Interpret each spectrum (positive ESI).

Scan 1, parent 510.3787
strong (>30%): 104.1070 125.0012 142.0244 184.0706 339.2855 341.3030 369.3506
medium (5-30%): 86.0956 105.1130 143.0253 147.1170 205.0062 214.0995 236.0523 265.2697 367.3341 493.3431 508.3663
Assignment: By mass alone: 147.1170 C11H15+, 105.1130 C3H13N4+, 104.1070 C5H14NO+, 86.0956 C5H12N+. Often a marker: 104.1070 (choline); isomers are possible. Observed at 5.7 min.

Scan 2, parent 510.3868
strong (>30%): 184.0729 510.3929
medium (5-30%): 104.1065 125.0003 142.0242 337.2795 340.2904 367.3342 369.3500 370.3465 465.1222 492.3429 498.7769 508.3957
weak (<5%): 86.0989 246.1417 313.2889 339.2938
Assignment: By mass alone: 104.1065 C5H14NO+. Often a marker: 104.1065 (choline); isomers are possible. Observed at 5.7 min.

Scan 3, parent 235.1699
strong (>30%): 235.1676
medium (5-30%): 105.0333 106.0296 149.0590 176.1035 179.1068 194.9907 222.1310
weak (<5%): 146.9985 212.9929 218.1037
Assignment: Ion C15H23O2+, likely [M+H]+ of C15H22O2; structure open. Observed at 5.8 min.

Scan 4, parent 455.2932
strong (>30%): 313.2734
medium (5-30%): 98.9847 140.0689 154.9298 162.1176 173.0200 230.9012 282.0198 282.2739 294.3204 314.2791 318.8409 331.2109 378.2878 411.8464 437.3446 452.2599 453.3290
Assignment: Tentative composition C21H45NO7P+. The selected precursor is its M+1 isotope peak. Observed at 5.8 min.

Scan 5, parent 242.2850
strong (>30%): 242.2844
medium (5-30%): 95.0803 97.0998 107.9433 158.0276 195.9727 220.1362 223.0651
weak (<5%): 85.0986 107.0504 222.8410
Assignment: Tentative composition C16H36N+. Observed at 5.9 min.

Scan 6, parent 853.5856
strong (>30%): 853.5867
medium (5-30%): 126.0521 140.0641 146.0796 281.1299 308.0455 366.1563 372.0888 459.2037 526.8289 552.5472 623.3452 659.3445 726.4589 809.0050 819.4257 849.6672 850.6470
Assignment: Ion formula C42H86NaO15+; adduct and structure open. Another ion of the same compound would help confirm this. Observed at 5.9 min.

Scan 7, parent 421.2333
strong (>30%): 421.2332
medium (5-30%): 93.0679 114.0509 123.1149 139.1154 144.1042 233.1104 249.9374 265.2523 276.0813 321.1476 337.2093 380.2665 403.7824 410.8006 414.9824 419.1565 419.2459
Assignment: Tentative composition C18H39NaO7P+. This scan alone may not settle the call. Observed at 6.0 min.

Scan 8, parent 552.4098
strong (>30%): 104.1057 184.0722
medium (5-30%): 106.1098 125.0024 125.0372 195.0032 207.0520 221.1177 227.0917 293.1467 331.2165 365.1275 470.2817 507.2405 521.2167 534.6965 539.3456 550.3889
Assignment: Unassigned. Observed at 6.0 min.

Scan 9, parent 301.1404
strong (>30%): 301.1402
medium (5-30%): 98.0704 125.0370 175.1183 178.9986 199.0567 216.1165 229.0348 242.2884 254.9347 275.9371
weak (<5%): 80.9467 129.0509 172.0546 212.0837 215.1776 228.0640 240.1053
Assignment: Tentative composition C16H22NaO4+. This scan alone may not settle the call. Observed at 6.1 min.

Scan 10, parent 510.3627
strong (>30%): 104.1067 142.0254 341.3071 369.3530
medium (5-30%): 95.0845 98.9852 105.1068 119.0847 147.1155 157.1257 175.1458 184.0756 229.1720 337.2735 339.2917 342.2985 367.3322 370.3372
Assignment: Tentative composition C25H52NO9+. This scan alone may not settle the call. Observed at 6.1 min.
Peak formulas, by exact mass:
342.2985 C20H40NO3+
341.3071 C21H41O3+
184.0756 C12H10NO+
119.0847 C9H11+
95.0845 C7H11+

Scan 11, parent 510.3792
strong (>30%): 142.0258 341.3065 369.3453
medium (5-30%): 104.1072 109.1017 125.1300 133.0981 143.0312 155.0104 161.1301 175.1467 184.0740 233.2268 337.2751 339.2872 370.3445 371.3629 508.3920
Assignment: Tentative composition C29H52NO6+. This scan alone may not settle the call. Observed at 6.1 min.
Peak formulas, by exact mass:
341.3065 C21H41O3+
339.2872 C21H39O3+
337.2751 C21H37O3+
233.2268 C17H29+
109.1017 C8H13+
104.1072 C5H14NO+

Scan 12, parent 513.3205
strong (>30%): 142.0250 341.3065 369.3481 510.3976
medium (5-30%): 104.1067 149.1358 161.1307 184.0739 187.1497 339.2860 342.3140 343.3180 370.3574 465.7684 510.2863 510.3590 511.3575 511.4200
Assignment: Tentatively the lipid LPG 18:0 (C24H49O9P, [M+H]+). Observed at 6.2 min.
Peak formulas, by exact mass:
341.3065 C21H41O3+
187.1497 C14H19+

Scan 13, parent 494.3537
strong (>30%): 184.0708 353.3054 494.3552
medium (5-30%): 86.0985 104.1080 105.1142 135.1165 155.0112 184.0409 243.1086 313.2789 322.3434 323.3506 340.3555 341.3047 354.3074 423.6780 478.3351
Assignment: By mass alone: 135.1165 C10H15+, 105.1142 C3H13N4+, 104.1080 C5H14NO+. Often a marker: 104.1080 (choline); isomers are possible. Observed at 6.2 min.

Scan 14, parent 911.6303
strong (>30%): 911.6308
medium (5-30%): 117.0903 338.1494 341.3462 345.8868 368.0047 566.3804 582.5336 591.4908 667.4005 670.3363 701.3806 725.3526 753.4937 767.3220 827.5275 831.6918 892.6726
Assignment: Ion formula C45H92NaO16+; adduct and structure open. Another ion of the same compound would help confirm this. Observed at 6.2 min.

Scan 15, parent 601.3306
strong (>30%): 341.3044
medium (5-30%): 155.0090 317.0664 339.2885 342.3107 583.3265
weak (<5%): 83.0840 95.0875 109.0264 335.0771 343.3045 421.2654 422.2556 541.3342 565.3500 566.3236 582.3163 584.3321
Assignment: Probably LPI 18:0, C27H53O12P, as [M+H]+. Observed at 6.2 min.
Peak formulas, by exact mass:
583.3265 C27H52O11P+ (H2O lost)
341.3044 C21H41O3+
339.2885 C21H39O3+

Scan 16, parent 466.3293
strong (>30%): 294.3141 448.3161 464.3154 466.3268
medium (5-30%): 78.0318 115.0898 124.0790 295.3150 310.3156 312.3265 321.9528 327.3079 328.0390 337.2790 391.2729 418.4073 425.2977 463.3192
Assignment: Ion formula C23H49NO6P+; adduct and structure open. This scan alone may not settle the call. Observed at 6.3 min.

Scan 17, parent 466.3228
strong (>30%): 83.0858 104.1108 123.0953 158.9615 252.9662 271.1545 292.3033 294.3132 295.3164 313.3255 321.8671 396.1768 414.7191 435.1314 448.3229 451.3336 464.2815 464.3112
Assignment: By mass alone: 83.0858 C6H11+. Observed at 6.3 min.

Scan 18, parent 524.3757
strong (>30%): 184.0733 524.3688
medium (5-30%): 98.0227 104.1064 105.1075 106.0473 125.0003 142.0277 185.0766 189.0004 285.2401 285.9184 341.3075 349.3567 506.3545 521.3104 522.3627
weak (<5%): 169.1023
Assignment: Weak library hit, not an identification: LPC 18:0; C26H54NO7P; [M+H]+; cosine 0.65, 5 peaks. By mass alone: 104.1064 C5H14NO+. Often a marker: 104.1064 (choline); isomers are possible. Observed at 6.3 min.

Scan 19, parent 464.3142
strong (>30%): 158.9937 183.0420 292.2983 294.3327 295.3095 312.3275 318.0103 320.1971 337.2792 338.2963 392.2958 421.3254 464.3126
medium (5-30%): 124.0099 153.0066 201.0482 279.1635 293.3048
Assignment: Ion formula C23H47NO6P+; adduct and structure open. This scan alone may not settle the call. Observed at 6.3 min.

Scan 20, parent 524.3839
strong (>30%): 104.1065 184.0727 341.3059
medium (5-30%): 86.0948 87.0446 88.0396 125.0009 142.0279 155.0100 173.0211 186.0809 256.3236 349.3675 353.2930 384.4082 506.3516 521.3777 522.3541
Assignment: By mass alone: 104.1065 C5H14NO+, 88.0396 C3H6NO2+, 87.0446 C4H7O2+. Often a marker: 104.1065 (choline); isomers are possible. Observed at 6.4 min.

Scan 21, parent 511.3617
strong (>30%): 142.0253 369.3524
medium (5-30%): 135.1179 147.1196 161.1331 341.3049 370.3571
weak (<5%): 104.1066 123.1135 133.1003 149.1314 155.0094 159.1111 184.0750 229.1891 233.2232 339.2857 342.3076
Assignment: By mass alone: 161.1331 C12H17+, 135.1179 C10H15+. Observed at 6.4 min.

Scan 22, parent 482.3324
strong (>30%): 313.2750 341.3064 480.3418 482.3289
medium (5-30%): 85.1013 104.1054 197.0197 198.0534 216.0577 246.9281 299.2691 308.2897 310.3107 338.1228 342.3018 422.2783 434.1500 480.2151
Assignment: By mass alone: 85.1013 C6H13+. Observed at 6.4 min.

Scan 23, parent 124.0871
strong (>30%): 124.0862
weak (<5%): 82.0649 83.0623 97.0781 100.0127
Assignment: Ion formula C6H10N3+; adduct and structure open. Observed at 6.5 min.

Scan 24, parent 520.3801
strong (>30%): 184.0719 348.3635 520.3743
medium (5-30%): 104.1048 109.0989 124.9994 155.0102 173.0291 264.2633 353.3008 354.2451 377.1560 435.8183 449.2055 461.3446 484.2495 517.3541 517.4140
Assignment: Tentative composition C27H55NO6P+. This scan alone may not settle the call. Observed at 6.5 min.
Peak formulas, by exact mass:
520.3743 C27H55NO6P+ (precursor)
348.3635 C24H46N+
184.0719 C5H15NO4P+
155.0102 C3H8O5P+
124.9994 C2H6O4P+

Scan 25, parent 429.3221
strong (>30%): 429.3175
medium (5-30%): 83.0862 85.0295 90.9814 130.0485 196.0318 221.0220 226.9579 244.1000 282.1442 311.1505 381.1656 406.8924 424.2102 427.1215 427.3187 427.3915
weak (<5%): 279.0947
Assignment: By mass alone: 85.0295 C4H5O2+, 83.0862 C6H11+. Observed at 6.5 min.

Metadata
MS platform: impact
Study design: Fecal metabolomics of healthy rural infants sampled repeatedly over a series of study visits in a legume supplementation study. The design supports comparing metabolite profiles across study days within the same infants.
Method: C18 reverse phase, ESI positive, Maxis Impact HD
Run type: blank
Project: Malawi Legume Study
